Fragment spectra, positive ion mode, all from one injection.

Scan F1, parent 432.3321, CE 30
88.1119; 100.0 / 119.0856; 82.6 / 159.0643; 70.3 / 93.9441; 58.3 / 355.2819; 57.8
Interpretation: Composition C23H46NO6+; not identified further. This scan alone may not settle the call. The spectrum may be mixed. Retention 1301 s.
Peaks: 159.0643 C7H11O4+ | 119.0856 C9H11+

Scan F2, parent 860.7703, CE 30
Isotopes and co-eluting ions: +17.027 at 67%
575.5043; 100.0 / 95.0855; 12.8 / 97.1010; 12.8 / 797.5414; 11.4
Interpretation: Composition C54H102NO6+; not identified further. Retention 1301 s.

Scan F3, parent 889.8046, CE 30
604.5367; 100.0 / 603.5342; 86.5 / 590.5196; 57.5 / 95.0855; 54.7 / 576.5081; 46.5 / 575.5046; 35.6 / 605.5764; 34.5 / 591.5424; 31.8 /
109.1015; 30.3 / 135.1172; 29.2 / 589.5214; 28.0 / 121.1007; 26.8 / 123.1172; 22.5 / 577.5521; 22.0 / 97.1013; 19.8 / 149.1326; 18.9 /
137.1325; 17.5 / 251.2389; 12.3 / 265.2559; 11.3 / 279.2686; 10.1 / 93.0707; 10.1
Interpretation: Composition C56H106NO6+; not identified further. What was isolated is the M+1 isotope of that ion. Retention 1302 s.

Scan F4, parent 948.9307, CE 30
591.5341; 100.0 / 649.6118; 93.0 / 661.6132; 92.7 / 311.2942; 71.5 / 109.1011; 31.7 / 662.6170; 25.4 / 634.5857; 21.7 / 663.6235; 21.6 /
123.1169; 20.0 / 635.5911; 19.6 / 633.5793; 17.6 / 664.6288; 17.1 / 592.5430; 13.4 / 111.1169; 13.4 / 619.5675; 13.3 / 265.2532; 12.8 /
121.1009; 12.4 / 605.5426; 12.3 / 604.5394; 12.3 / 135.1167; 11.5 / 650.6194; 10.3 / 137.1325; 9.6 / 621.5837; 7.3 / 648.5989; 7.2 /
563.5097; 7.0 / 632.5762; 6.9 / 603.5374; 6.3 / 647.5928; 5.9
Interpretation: Tentative composition C61H122NO5+. The spectrum may be mixed. Retention 1302 s.

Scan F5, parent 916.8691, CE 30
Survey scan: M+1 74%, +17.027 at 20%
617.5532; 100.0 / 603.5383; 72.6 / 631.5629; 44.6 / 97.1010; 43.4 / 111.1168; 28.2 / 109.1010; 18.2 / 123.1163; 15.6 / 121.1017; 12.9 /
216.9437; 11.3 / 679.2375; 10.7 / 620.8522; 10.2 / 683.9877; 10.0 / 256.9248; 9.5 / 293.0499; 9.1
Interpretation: Composition C59H114NO5+; not identified further. This scan alone may not settle the call. Retention 1302 s.

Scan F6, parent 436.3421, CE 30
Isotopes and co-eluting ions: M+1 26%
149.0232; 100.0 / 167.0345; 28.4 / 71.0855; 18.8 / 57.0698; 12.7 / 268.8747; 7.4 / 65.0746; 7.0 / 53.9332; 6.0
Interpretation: Ion C26H46NO4+, likely [M+NH4]+ of C26H42O4; structure open. Likely class: Benzene and substituted derivatives. Retention 1302 s.
Peaks: 167.0345 C8H7O4+ | 149.0232 C8H5O3+ | 71.0855 C5H11+ | 57.0698 C4H9+
Possible structures for C26H42O4 [M+NH4]+ (probability): Dinonyl phthalate, CCCCCCCCCOC(=O)c1ccccc1C(=O)OCCCCCCCCC (11%) | Octyl decyl phthalate, CCCCCCCCCCOC(=O)c1ccccc1C(=O)OCCCCCCCC (5%) | 1-O-heptyl 2-O-undecyl benzene-1,2-dicarboxylate, CCCCCCCCCCCOC(=O)c1ccccc1C(=O)OCCCCCCC (4%) | bis(2-ethylheptyl) benzene-1,2-dicarboxylate, CCCCCC(CC)COC(=O)c1ccccc1C(=O)OCC(CC)CCCCC (3%) | other (77%)

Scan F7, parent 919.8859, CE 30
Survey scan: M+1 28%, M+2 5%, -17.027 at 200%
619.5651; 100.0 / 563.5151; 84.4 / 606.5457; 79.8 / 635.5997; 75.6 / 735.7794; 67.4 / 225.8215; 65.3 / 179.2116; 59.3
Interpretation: Composition C59H116NO5+; not identified further. What was isolated is the M+1 isotope of that ion. Retention 1302 s.

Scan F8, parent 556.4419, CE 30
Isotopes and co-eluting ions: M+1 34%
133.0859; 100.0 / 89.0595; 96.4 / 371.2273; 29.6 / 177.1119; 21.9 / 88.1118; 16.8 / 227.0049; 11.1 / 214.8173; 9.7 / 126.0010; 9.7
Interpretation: [M+NH4]+ of C28H58O9; probably Octaethylene glycol monododecyl ether, CCCCCCCCCCCCOCCOCCOCCOCCOCCOCCOCCOCCO or a near isomer. Likely class: Organooxygen compounds. Retention 1302 s.
Peaks: 371.2273 C16H35O9+ | 177.1119 C8H17O4+ | 133.0859 C6H13O3+ | 89.0595 C4H9O2+
Possible structures for C28H58O9 [M+NH4]+ (probability): Octaethylene glycol monododecyl ether, CCCCCCCCCCCCOCCOCCOCCOCCOCCOCCOCCOCCO (74%) | other (26%)

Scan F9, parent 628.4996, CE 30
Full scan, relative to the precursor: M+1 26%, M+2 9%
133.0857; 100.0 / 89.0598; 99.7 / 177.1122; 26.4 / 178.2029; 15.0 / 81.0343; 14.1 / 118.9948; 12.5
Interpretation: Tentatively CCCCCCCCCCCCCCOCCOCCOCCOCCOCCOCCOCCOCCOCCO or a related isomer (C32H66O10, [M+NH4]+). Likely class: Organooxygen compounds. Retention 1303 s.
Peaks: 177.1122 C8H17O4+ | 133.0857 C6H13O3+ | 89.0598 C4H9O2+ | 81.0343 C5H5O+
Possible structures for C32H66O10 [M+NH4]+ (probability): CCCCCCCCCCCCCCOCCOCCOCCOCCOCCOCCOCCOCCOCCO (64%) | other (36%)

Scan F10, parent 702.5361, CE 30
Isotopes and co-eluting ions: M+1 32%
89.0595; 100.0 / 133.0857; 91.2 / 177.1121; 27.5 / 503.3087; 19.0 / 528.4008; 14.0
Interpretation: Tentative composition C35H76NO12+. Retention 1303 s.
Peaks: 177.1121 C8H17O4+ | 133.0857 C6H13O3+ | 89.0595 C4H9O2+
Possible structures for C35H72O12 [M+NH4]+ (probability): CCCCCCCCCCCCCOCCOCCOCCOCCOCCOCCOCCOCCOCCOCCOCCO (41%) | other (59%)

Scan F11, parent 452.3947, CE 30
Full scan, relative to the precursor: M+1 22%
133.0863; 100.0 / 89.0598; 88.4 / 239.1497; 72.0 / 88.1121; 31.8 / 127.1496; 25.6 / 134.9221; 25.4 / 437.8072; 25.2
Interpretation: Tentative composition C24H54NO6+. Retention 1303 s.

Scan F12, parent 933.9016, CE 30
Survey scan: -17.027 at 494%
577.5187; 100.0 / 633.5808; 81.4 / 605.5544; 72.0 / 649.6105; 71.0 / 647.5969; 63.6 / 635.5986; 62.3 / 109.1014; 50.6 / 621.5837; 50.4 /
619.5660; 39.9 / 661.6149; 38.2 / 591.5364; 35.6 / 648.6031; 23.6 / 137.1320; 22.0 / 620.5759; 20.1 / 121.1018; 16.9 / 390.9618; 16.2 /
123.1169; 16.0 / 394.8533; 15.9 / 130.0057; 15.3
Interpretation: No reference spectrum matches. No confident formula. Fragments with one fitting formula: 137.1320 C10H17+, 123.1169 C9H15+, 109.1014 C8H13+. Retention 1303 s.

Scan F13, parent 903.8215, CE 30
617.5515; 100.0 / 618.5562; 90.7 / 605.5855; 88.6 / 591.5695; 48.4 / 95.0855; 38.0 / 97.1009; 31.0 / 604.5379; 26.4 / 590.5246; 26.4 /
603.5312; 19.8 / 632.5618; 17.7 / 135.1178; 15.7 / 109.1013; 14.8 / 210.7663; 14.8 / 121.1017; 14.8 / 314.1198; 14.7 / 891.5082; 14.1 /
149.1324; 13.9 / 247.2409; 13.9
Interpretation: Composition C57H108NO6+; not identified further. Likely class: Glycerolipids. What was isolated is the M+1 isotope of that ion. The spectrum may be mixed. Retention 1303 s.

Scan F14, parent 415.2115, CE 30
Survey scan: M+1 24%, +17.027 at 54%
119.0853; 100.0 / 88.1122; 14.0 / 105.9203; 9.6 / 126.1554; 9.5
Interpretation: Tentative composition C24H31O6+. Retention 1303 s.
Peaks: 119.0853 C9H11+
Possible structures (probability): Schizandrin, COc1cc2c(c(OC)c1OC)-c1c(cc(OC)c(OC)c1OC)CC(C)(O)C(C)C2 as [M+H-H2O]+ (26%) | Dimethyldibenzylidene sorbitol, Cc1ccc(C2OC3COC(c4ccc(C)c(C)c4)OC3C(C(O)CO)O2)cc1C as [M+H]+ (5%) | CCc1ccc(C2OC3COC(c4ccc(CC)cc4)OC3C(C(O)CO)O2)cc1 as [M+H]+ (4%) | other (65%)

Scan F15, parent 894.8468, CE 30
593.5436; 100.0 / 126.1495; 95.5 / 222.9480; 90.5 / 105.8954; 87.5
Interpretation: Composition C56H112NO6+; not identified further. This scan alone may not settle the call. Much of the strong signal is not assigned to this ion. The spectrum may be mixed. Retention 1303 s.

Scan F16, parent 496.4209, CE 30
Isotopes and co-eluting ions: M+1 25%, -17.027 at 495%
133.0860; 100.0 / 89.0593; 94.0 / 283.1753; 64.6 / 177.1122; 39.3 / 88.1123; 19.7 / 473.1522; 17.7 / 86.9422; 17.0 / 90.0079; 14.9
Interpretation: Ion C26H58NO7+, likely [M+NH4]+ of C26H54O7; structure open. Retention 1304 s.
Peaks: 283.1753 C12H27O7+
Possible structures for C26H54O7 [M+NH4]+ (probability): 3,6,9,12,15,18-Hexaoxadotriacontan-1-ol, CCCCCCCCCCCCCCOCCOCCOCCOCCOCCOCCO (30%) | CCCCCCCCCCCCC(C)OCCOCCOCCOCCOCCOCCO (in silico) (7%) | other (63%)

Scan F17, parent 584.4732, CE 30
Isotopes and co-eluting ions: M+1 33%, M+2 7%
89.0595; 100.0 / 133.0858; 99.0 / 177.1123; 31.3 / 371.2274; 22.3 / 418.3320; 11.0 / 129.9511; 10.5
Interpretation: Tentatively CCCCCCCCCCCCCCOCCOCCOCCOCCOCCOCCOCCOCCO or a related isomer (C30H62O9, [M+NH4]+). Likely class: Organooxygen compounds. Retention 1304 s.
Peaks: 371.2274 C16H35O9+ | 177.1123 C8H17O4+ | 133.0858 C6H13O3+ | 89.0595 C4H9O2+
Possible structures for C30H62O9 [M+NH4]+ (probability): CCCCCCCCCCCCCCOCCOCCOCCOCCOCCOCCOCCOCCO (60%) | other (40%)

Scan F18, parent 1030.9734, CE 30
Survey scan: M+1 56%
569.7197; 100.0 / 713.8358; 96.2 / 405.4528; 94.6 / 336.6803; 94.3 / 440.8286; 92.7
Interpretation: Tentative composition C66H128NO6+. Much of the strong signal is not assigned to this ion. Retention 1304 s.

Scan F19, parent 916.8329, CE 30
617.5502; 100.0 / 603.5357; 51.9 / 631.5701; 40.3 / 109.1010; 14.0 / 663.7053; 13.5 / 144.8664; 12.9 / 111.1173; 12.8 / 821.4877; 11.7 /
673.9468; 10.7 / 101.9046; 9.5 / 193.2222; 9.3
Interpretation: Composition C58H110NO6+; not identified further. This scan alone may not settle the call. The spectrum may be mixed. Retention 1304 s.

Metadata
Source: Caenorhabditis elegans
Mass spectrometer: Thermo Orbitrap ID-X Tribrid
This injection: genotype: osm-8(dr170) mutant; time: day 1 adult; material: whole worms (day 1 adults); method: positive mode lipidomics, C18; medium: NGM plates with OP50, 51 mM NaCl; chromatography: Reversed phase; Thermo Accucore Vanquish C18+ UHPLC (100 x 2.1mm, 1.5um)
Study: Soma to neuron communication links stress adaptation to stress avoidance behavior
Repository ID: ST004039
